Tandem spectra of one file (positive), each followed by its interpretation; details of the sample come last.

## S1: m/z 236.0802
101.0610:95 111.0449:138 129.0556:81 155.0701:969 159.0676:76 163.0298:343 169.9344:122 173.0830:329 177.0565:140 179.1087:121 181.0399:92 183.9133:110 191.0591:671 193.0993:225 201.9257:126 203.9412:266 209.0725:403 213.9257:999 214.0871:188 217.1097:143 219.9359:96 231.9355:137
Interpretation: Losses from the precursor: CH3NO to 191.0591. By mass alone: 101.0610 C5H9O2+. No formula scored well. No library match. Eluted at 3.2 min.

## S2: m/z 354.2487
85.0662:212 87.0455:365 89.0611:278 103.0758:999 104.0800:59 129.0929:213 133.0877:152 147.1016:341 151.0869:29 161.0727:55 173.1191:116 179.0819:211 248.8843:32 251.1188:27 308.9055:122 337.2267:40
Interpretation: Likely formula C16H32O7 ([M+NH4]+, ion C16H36NO7+). Class: Organooxygen compounds. Eluted at 3.2 min.
Assigned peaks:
- 173.1191 C9H17O3+
- 147.1016 C7H15O3+
- 133.0877 C6H13O3+
- 129.0929 C7H13O2+
- 103.0758 C5H11O2+
- 89.0611 C4H9O2+
- 87.0455 C4H7O2+
- 85.0662 C5H9O+

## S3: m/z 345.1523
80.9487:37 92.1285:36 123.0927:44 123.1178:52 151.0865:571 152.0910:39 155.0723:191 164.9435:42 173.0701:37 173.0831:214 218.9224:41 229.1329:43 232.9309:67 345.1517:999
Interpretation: By mass alone: 123.1178 C9H15+, 123.0927 C7H11N2+. No formula scored well. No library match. Eluted at 3.2 min.

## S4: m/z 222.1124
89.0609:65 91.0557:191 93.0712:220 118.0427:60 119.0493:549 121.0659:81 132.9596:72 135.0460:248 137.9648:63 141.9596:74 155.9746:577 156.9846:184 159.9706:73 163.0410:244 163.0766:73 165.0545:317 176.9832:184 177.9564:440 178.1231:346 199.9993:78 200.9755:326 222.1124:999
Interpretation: Composition C12H16NO3+; not identified further. Eluted at 3.2 min.
Assigned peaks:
- 222.1124 precursor
- 178.1231 C11H16NO+
- 165.0545 C9H9O3+
- 163.0766 C10H11O2+
- 163.0410 C9H7O3+
- 135.0460 C8H7O2+
- 121.0659 C8H9O+
- 119.0493 C8H7O+
- 118.0427 C8H6O+•
- 93.0712 C7H9+
- 91.0557 C7H7+

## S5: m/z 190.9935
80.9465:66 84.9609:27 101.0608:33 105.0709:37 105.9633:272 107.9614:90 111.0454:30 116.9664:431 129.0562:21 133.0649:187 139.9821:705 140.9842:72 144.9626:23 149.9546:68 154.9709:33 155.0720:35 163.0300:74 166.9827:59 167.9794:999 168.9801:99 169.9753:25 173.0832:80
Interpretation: Likely inorganic or metal-containing ion. Eluted at 3.3 min.

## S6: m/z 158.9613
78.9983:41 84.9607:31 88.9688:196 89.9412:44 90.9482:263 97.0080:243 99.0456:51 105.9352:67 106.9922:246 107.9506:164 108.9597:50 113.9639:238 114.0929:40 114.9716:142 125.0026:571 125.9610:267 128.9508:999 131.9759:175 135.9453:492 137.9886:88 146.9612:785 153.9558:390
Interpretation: Likely inorganic or metal-containing ion. Eluted at 3.4 min.

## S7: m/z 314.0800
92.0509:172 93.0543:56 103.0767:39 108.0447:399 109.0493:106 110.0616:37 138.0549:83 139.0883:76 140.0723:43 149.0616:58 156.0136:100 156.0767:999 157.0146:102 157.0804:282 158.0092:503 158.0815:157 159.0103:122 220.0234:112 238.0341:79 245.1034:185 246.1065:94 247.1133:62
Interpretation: By mass alone: 139.0883 C7H11N2O+, 92.0509 C6H6N+. No formula scored well. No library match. Eluted at 3.4 min.

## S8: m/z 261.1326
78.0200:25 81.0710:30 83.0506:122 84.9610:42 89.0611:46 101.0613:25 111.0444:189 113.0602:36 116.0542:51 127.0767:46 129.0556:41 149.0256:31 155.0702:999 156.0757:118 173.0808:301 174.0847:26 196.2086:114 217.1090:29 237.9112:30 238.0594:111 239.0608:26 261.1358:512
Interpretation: Likely magnesium adduct ion: MgC12H19N3O2+. Eluted at 3.4 min.

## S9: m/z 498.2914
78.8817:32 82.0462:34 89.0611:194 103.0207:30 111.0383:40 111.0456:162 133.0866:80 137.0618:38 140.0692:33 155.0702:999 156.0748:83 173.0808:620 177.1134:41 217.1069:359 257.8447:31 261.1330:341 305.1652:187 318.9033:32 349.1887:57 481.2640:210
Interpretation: Likely formula C22H40O11 ([M+NH4]+, ion C22H44NO11+). Class: Carboxylic acids and derivatives. Eluted at 3.4 min.
Assigned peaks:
- 481.2640 C22H41O11+
- 349.1887 C16H29O8+
- 261.1330 C12H21O6+
- 217.1069 C10H17O5+
- 177.1134 C8H17O4+
- 173.0808 C8H13O4+
- 155.0702 C8H11O3+
- 133.0866 C6H13O3+
- 111.0456 C6H7O2+
- 89.0611 C4H9O2+

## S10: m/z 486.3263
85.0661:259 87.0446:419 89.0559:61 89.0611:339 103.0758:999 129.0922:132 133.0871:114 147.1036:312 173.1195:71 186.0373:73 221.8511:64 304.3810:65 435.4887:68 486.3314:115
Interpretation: [M+NH4]+ of C22H44O10; best candidate, uncertain: C=CCOCCOCCOCCOCCOCCOCCOCCOCCOCCOC. Eluted at 3.4 min.
Possible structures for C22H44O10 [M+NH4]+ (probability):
- C=CCOCCOCCOCCOCCOCCOCCOCCOCCOCCOC 0.58
- none of these 0.42
Assigned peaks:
- 486.3314 precursor
- 173.1195 C9H17O3+
- 147.1036 C7H15O3+
- 133.0871 C6H13O3+
- 129.0922 C7H13O2+
- 103.0758 C5H11O2+
- 89.0611 C4H9O2+
- 87.0446 C4H7O2+
- 85.0661 C5H9O+

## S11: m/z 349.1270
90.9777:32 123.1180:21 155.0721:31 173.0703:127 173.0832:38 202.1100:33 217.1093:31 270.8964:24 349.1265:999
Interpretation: By mass alone: 123.1180 C9H15+. No formula scored well. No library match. Eluted at 3.5 min.

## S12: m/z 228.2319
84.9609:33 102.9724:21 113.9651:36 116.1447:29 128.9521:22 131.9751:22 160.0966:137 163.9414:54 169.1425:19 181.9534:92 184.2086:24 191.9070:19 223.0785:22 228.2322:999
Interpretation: Best ion formula, uncertain: C14H30NO+. Eluted at 3.5 min.

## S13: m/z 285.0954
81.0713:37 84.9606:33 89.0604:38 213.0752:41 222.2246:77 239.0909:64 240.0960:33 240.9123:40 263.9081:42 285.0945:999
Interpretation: Composition C11H18NaO7+; not identified further. This ion alone may not settle the call. Eluted at 3.6 min.

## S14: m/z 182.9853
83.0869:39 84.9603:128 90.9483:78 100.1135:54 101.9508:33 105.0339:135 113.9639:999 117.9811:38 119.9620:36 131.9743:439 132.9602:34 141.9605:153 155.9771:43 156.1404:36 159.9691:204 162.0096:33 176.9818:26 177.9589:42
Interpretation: Likely inorganic or metal-containing ion. Eluted at 3.6 min.

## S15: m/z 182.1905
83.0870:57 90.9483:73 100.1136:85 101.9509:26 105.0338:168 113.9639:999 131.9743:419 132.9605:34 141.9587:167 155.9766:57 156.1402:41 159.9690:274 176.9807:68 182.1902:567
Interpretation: Composition C12H24N+; not identified further. Much of the strong signal is not assigned to this ion. Eluted at 3.6 min.

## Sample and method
Species: Homo sapiens
MS platform: Q Exactive
Study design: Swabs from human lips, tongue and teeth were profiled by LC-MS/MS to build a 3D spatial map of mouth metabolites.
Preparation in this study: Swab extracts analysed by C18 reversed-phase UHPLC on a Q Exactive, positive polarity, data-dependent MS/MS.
Material: mouth swab
Method: C18 RP-UHPLC, Q Exactive, positive mode
Project: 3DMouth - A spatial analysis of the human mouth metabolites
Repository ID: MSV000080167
